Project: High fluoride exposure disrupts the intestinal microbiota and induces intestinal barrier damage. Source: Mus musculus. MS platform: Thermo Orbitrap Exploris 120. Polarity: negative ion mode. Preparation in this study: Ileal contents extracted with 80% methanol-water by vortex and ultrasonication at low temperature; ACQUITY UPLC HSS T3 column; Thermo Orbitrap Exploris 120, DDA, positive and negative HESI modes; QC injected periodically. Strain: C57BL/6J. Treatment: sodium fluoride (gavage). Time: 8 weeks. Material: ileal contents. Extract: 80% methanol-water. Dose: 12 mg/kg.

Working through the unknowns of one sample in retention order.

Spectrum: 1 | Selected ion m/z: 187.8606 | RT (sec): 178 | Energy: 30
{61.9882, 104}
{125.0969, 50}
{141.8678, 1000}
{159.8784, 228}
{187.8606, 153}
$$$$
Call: Reads as inorganic or metal-containing ion.

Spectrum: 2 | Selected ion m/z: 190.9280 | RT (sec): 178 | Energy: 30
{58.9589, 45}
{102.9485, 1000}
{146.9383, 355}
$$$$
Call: Reads as inorganic or metal-containing ion.

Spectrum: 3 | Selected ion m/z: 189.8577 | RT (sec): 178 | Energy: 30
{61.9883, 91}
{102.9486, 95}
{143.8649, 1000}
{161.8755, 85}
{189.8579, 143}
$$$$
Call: Reads as inorganic or metal-containing ion. This scan alone may not settle the call.

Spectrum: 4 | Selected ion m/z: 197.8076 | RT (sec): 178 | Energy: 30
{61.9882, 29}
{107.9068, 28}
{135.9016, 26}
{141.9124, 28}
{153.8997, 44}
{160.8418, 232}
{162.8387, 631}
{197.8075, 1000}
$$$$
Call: Reads as inorganic or metal-containing ion. This scan alone may not settle the call.

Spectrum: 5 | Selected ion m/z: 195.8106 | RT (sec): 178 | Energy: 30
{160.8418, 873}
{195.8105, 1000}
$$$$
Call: Reads as inorganic or metal-containing ion.

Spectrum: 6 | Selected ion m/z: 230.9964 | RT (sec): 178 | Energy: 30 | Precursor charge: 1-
{115.0788, 16}
{130.1653, 14}
{151.0406, 17} = C8H7O3- loss of SO3
{215.9730, 301} = C7H4O6S-•
{230.9964, 1000} = precursor
$$$$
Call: Likely formula C8H8O6S ([M-H]-, ion C8H7O6S-).
Candidates for C8H8O6S [M-H]-, with the chance of each: dimethyl 3,4-dihydroxythiophene-2,5-dicarboxylate, COC(=O)c1sc(C(=O)OC)c(O)c1O: 0.26; other: 0.74

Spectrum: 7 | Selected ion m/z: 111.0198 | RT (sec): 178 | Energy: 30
{41.9985, 286} = CNO- loss of C3H3NO
{59.9585, 29}
{68.0140, 37} = C3H2NO- loss of HNCO
{111.0197, 1000} = precursor
$$$$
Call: Likely formula C4H4N2O2 ([M-H]-, ion C4H3N2O2-).
Candidates for C4H4N2O2 [M-H]-, with the chance of each: Uracil, O=c1cc[nH]c(=O)[nH]1: 0.48; 4-hydroxy-1H-pyrimidin-6-one, O=c1cc(O)nc[nH]1: 0.11; Cellocidin, NC(=O)C#CC(N)=O: 0.09; other: 0.32

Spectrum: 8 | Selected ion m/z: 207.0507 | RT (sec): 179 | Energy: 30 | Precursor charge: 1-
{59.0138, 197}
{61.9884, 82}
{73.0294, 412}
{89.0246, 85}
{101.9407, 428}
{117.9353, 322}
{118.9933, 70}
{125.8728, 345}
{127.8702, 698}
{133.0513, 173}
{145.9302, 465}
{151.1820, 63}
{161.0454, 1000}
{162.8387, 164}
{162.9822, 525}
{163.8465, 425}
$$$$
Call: Composition C7H11O7-; not identified further. Some main peaks are unassigned, so the spectrum may be mixed.

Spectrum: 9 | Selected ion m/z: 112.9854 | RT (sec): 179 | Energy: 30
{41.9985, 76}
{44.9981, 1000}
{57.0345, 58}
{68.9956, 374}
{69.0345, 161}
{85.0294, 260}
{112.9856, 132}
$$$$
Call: Likely formula C2HF3O2 ([M-H]-, ion C2F3O2-). Some main peaks are unassigned, so the spectrum may be mixed.

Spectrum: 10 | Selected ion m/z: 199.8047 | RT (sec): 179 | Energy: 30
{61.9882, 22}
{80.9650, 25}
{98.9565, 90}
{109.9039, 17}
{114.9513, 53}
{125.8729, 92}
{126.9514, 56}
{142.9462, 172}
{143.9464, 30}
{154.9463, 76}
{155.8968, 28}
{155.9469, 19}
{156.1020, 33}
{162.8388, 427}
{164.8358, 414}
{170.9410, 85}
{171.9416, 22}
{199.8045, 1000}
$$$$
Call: Reads as inorganic or metal-containing ion.

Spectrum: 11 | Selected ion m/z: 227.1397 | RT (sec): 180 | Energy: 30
{71.0140, 21} = C3H3O2- loss of C8H16N2O
{93.9091, 34}
{94.0714, 20}
{114.0557, 36} = C5H8NO2- loss of C6H11NO
{130.0875, 73} = C6H12NO2- loss of C5H7NO
{137.8990, 61}
{148.0403, 24}
{155.0817, 24} = C7H11N2O2- loss of C4H8O
{167.0826, 68} = C8H11N2O2- loss of C3H8O
{175.8248, 20}
{180.8312, 24}
{181.0705, 32}
{183.1130, 76} = C9H15N2O2- loss of C2H4O
{183.1504, 169} = C10H19N2O- loss of CO2
{184.0634, 29}
{227.1396, 1000} = precursor
$$$$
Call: [M-H]- of C11H20N2O3; a weak lead is Pro-ile, CCC(C)C(NC(=O)C1CCCN1)C(=O)O or something close to it. Class: Carboxylic acids and derivatives.
Candidates for C11H20N2O3 [M-H]-, with the chance of each: Pro-ile, CCC(C)C(NC(=O)C1CCCN1)C(=O)O: 0.52; other: 0.48

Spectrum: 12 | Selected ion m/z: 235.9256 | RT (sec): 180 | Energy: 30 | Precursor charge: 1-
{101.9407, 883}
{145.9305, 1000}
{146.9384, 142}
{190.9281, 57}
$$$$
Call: Reads as inorganic or metal-containing ion.

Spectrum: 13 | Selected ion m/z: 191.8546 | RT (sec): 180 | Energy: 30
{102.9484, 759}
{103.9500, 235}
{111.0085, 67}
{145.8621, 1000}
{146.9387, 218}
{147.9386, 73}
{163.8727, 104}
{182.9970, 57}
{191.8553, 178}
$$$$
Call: Reads as inorganic or metal-containing ion.

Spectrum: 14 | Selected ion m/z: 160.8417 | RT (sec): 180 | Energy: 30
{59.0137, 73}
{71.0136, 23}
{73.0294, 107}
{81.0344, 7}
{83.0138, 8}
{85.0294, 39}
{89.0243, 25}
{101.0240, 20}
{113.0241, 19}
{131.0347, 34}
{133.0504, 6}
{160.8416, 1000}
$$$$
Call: No annotation.

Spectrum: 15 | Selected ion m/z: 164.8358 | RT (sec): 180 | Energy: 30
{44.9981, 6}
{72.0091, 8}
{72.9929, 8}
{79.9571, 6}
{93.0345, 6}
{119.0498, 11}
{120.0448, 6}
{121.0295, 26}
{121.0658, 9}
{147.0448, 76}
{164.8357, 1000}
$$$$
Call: Unknown.

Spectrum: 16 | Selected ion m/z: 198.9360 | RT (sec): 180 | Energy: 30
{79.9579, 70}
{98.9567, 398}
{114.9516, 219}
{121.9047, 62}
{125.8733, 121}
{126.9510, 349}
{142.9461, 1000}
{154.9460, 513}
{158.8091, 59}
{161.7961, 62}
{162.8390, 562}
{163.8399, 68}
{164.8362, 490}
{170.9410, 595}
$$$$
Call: Reads as inorganic or metal-containing ion.

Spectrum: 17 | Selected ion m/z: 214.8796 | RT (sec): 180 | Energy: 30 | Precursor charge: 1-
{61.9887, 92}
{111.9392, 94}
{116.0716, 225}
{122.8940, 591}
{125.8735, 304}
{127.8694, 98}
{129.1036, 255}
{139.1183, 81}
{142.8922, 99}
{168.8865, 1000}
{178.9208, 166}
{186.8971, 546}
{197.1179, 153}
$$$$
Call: Reads as inorganic or metal-containing ion. The spectrum may be mixed.

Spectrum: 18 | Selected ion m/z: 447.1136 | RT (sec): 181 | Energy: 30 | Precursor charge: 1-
{109.0298, 154} = C6H5O2-
{152.0112, 1000} = C7H4O4-•
{153.0152, 442}
{161.0450, 279} = C6H9O5-
{190.7739, 130}
{447.1116, 634} = precursor
$$$$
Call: Likely formula C18H24O13 ([M-H]-, ion C18H23O13-).
Candidates for C18H24O13 [M-H]-, with the chance of each: O=C(O)c1ccc(OC2OC(COC3OCC(O)C(O)C3O)C(O)C(O)C2O)c(O)c1: 0.28; O=C(O)c1cc(OC2OC(CO)C(O)C(O)C2OC2OCC(O)(CO)C2O)ccc1O: 0.07; O=C(O)c1ccc(O)c(OC2OCC(OC3OC(CO)C(O)C(O)C3O)C(O)C2O)c1 (in silico): 0.03; other: 0.62

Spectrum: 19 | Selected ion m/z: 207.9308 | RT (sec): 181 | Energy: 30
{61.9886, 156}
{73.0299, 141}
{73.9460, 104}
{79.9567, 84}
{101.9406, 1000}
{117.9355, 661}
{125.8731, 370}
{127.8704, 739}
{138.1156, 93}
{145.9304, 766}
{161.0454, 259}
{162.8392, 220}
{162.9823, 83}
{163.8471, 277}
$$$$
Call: Reads as inorganic or metal-containing ion. The spectrum may be mixed.

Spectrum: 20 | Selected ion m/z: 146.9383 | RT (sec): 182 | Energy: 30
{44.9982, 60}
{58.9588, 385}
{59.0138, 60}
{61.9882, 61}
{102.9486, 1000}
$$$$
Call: Probably not a sample metabolite as such: iron adduct ion, FeC2H3O4-.

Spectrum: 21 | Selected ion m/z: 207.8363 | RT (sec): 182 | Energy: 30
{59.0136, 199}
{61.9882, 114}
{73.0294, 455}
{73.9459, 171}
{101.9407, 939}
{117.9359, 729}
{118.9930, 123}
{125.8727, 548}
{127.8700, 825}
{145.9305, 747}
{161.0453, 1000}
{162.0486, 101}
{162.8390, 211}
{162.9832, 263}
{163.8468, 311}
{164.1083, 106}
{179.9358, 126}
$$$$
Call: Reads as inorganic or metal-containing ion. The spectrum may be mixed.

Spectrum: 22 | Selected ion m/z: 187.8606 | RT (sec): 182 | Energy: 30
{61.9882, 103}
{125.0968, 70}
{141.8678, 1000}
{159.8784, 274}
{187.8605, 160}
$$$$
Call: Reads as inorganic or metal-containing ion.

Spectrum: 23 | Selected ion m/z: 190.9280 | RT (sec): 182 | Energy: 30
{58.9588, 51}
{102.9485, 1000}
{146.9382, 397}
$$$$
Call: Reads as inorganic or metal-containing ion.

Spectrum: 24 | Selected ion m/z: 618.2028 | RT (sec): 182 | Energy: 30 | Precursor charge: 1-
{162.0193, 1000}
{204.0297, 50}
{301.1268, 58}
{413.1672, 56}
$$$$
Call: Formula candidates: C27H40NO11S2- 0.12.

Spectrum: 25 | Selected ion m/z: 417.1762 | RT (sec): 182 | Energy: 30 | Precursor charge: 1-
{71.0135, 27} = C3H3O2-
{75.0089, 83} = C2H3O3-
{85.0293, 28} = C4H5O2-
{113.0243, 64} = C5H5O3-
{186.8200, 17}
{355.1607, 29}
{399.1609, 24}
{417.1750, 1000} = precursor
$$$$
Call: Likely formula C19H30O10 ([M-H]-, ion C19H29O10-).
